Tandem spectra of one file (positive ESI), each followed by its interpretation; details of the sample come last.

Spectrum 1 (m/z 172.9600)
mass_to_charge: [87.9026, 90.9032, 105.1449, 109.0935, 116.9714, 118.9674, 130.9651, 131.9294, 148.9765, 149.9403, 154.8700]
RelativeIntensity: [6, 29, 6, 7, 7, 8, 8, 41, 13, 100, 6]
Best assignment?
Likely inorganic or metal-containing ion. Confidence 0.80. Elutes at 652 s.

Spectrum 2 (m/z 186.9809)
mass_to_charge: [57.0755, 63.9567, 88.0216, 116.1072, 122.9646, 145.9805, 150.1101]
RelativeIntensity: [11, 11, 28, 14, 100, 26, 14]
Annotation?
Likely inorganic or metal-containing ion. A better scan would help confirm this. Confidence 0.78. Elutes at 657 s.

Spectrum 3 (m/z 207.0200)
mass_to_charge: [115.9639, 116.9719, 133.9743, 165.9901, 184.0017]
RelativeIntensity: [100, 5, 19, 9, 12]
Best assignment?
Likely inorganic or metal-containing ion. A better scan would help confirm this. Confidence 0.78. Elutes at 661 s.

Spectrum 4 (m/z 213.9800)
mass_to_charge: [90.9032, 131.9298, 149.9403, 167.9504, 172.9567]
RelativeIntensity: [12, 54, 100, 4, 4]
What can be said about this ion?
Likely inorganic or metal-containing ion. Confidence 0.80. Elutes at 660 s.

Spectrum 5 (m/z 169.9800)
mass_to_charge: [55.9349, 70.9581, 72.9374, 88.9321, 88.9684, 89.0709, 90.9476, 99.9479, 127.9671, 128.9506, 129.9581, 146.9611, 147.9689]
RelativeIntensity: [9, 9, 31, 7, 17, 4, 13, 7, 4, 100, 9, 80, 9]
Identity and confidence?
Likely inorganic or metal-containing ion. Confidence 0.80. Elutes at 662 s.

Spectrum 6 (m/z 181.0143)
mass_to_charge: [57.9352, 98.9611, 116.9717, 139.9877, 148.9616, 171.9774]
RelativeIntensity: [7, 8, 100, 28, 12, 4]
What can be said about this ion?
Likely inorganic or metal-containing ion. Confidence 0.80. Elutes at 665 s.

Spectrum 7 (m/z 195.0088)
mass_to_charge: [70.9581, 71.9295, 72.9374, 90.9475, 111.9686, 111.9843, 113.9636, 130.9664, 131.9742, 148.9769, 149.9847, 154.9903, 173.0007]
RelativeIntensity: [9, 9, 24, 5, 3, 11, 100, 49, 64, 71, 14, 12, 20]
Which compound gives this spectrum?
Likely inorganic or metal-containing ion. Confidence 0.80. Elutes at 660 s.

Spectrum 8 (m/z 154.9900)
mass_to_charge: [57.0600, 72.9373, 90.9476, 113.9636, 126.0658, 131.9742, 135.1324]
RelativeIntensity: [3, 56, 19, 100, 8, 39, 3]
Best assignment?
Likely inorganic or metal-containing ion. Confidence 0.80. Elutes at 674 s.

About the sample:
Instrument: Q Exactive
Sample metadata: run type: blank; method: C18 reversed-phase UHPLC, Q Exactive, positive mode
Project: SEED - Rat Cecum
Keywords: SEED, CMI, rat, cecum
